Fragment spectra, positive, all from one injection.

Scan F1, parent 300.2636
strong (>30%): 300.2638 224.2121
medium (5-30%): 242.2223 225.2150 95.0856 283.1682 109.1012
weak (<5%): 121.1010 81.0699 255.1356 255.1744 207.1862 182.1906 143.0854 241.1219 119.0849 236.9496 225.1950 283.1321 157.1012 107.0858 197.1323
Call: Small ions: 109.1012 C8H13+, 95.0856 C7H11+, 81.0699 C6H9+. Formula: undetermined. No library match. RT = 8.1 min

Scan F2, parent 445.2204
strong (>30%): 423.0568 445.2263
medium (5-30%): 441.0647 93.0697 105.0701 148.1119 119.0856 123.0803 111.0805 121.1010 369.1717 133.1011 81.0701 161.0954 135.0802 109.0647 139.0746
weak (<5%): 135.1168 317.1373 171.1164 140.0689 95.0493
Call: Small ions: 148.1119 C10H14N+, 133.1011 C10H13+, 121.1010 C9H13+, 119.0856 C9H11+, 105.0701 C8H9+, 93.0697 C7H9+, 81.0701 C6H9+. Formula: undetermined. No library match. RT = 8.1 min

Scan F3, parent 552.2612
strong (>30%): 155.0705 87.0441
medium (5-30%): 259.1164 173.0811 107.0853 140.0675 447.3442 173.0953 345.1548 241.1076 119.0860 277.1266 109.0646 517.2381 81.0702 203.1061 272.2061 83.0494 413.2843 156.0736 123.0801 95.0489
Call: Small ions: 119.0860 C9H11+, 107.0853 C8H11+, 87.0441 C4H7O2+, 81.0702 C6H9+. Formula: undetermined. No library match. RT = 8.1 min

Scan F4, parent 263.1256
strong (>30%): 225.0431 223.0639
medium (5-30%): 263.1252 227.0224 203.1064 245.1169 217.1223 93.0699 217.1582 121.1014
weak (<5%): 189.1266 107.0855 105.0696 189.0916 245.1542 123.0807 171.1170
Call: Small ions: 121.1014 C9H13+, 93.0699 C7H9+. Formula: undetermined. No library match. RT = 8.1 min

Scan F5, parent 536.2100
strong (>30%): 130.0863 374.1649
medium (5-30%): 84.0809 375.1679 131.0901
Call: Small ions: 84.0809 C5H10N+. Formula: undetermined. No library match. RT = 8.1 min

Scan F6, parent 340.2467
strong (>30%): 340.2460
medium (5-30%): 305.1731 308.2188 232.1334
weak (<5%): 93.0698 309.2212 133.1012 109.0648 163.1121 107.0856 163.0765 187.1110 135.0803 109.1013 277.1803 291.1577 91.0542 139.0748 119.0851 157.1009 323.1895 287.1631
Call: Small ions: 133.1012 C10H13+, 119.0851 C9H11+, 109.1013 C8H13+, 107.0856 C8H11+, 93.0698 C7H9+, 91.0542 C7H7+. Formula: undetermined. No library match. RT = 8.2 min

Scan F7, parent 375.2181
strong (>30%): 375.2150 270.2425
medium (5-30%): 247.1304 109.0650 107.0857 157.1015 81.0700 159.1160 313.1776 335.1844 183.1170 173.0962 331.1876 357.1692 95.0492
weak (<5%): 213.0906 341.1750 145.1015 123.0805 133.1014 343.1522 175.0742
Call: Small ions: 157.1015 C12H13+, 145.1015 C11H13+, 133.1014 C10H13+, 107.0857 C8H11+, 81.0700 C6H9+. Formula: undetermined. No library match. RT = 8.2 min

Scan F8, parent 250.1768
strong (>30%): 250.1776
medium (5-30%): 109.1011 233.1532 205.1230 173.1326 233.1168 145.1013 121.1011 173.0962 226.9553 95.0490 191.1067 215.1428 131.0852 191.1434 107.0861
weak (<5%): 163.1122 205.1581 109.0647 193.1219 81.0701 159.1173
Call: Small ions: 109.1011 C8H13+, 81.0701 C6H9+. Formula: undetermined. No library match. RT = 8.3 min

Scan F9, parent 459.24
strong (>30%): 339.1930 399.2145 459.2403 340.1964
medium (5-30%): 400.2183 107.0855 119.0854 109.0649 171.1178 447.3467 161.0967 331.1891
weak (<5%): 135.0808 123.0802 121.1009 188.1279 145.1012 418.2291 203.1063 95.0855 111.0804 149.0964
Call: Small ions: 171.1178 C13H15+, 119.0854 C9H11+, 107.0855 C8H11+. Formula: undetermined. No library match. RT = 8.3 min

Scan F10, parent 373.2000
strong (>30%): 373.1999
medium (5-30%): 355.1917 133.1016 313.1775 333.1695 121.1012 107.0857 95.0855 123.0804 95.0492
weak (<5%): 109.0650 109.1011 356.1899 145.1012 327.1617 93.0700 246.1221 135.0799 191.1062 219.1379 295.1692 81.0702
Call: Small ions: 145.1012 C11H13+, 133.1016 C10H13+, 121.1012 C9H13+, 109.1011 C8H13+, 107.0857 C8H11+, 95.0855 C7H11+, 93.0700 C7H9+, 81.0702 C6H9+. Formula: undetermined. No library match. RT = 8.4 min

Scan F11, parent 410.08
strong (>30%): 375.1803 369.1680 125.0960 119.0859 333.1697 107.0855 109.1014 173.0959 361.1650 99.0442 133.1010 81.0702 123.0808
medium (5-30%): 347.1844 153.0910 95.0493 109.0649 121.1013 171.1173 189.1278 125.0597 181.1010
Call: Small ions: 171.1173 C13H15+, 133.1010 C10H13+, 121.1013 C9H13+, 119.0859 C9H11+, 109.1014 C8H13+, 107.0855 C8H11+, 81.0702 C6H9+. Formula: undetermined. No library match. RT = 8.4 min

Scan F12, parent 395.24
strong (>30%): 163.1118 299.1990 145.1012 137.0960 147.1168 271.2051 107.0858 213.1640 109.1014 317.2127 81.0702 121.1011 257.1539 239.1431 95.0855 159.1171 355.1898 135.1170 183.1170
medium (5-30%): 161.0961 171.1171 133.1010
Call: Small ions: 171.1171 C13H15+, 159.1171 C12H15+, 147.1168 C11H15+, 145.1012 C11H13+, 135.1170 C10H15+, 133.1010 C10H13+, 121.1011 C9H13+, 109.1014 C8H13+, 107.0858 C8H11+, 95.0855 C7H11+, 81.0702 C6H9+. Formula: undetermined. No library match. RT = 8.4 min

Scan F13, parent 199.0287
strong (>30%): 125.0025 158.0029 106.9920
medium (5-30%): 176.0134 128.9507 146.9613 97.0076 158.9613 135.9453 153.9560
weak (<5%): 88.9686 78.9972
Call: Reads as inorganic or metal-containing ion. A better scan would help confirm this. RT = 8.4 min

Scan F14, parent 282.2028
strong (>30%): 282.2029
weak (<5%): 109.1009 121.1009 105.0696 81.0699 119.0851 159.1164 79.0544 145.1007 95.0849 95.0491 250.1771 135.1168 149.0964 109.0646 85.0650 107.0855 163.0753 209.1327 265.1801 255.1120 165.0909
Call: Small ions: 81.0699 C6H9+, 79.0544 C6H7+. Formula: undetermined. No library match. RT = 8.5 min

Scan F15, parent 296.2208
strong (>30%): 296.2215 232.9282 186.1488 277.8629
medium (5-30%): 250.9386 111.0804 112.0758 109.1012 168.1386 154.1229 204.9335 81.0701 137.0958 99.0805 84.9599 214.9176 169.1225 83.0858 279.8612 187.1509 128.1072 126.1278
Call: Small ions: 126.1278 C8H16N+, 109.1012 C8H13+, 83.0858 C6H11+, 81.0701 C6H9+. Formula: undetermined. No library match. RT = 8.5 min

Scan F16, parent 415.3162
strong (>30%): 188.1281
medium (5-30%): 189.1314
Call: Formula: undetermined. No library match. RT = 8.6 min

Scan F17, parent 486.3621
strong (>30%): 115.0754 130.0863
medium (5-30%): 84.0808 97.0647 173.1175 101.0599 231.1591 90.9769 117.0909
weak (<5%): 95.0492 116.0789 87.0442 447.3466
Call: Small ions: 84.0808 C5H10N+. Formula: undetermined. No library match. RT = 8.6 min

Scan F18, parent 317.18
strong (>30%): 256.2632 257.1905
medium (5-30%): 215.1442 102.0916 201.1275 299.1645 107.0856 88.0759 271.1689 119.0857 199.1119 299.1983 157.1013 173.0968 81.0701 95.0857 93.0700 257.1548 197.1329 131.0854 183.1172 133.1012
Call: Small ions: 157.1013 C12H13+, 133.1012 C10H13+, 119.0857 C9H11+, 107.0856 C8H11+, 95.0857 C7H11+, 93.0700 C7H9+, 88.0759 C4H10NO+, 81.0701 C6H9+. Formula: undetermined. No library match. RT = 8.7 min

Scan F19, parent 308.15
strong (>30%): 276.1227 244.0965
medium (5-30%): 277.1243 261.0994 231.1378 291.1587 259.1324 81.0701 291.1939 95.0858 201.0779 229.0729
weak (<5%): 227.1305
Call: Small ions: 95.0858 C7H11+, 81.0701 C6H9+. Formula: undetermined. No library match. RT = 8.7 min

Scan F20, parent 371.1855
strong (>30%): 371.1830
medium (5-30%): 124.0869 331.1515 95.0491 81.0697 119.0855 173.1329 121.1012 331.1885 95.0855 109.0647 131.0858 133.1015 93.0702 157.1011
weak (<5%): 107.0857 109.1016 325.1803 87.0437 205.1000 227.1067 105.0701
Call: Small ions: 173.1329 C13H17+, 157.1011 C12H13+, 133.1015 C10H13+, 131.0858 C10H11+, 121.1012 C9H13+, 119.0855 C9H11+, 109.1016 C8H13+, 107.0857 C8H11+, 105.0701 C8H9+, 95.0855 C7H11+, 93.0702 C7H9+, 87.0437 C4H7O2+, 81.0697 C6H9+. Formula: undetermined. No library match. RT = 8.7 min

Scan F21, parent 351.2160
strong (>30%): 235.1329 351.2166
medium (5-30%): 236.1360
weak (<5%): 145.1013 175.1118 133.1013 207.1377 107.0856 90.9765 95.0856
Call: Formula: undetermined. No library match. RT = 8.8 min

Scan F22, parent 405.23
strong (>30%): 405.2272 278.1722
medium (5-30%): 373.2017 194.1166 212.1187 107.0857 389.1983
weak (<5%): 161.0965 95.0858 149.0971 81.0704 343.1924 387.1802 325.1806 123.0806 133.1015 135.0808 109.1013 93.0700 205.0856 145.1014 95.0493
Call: Small ions: 149.0971 C10H13O+, 133.1015 C10H13+, 109.1013 C8H13+, 107.0857 C8H11+, 95.0858 C7H11+, 81.0704 C6H9+. Formula: undetermined. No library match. RT = 8.8 min

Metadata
Source given for the study: environmental samples
Instrument: Q Exactive
Study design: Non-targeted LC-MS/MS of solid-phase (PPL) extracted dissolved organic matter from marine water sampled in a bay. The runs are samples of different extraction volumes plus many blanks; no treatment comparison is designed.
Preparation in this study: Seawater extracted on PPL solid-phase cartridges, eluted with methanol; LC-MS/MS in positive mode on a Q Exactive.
Extract: PPL solid-phase extraction
Method: positive mode
Material: seawater dissolved organic matter
Study: Marine DOM Hawaii K-Bay Survey
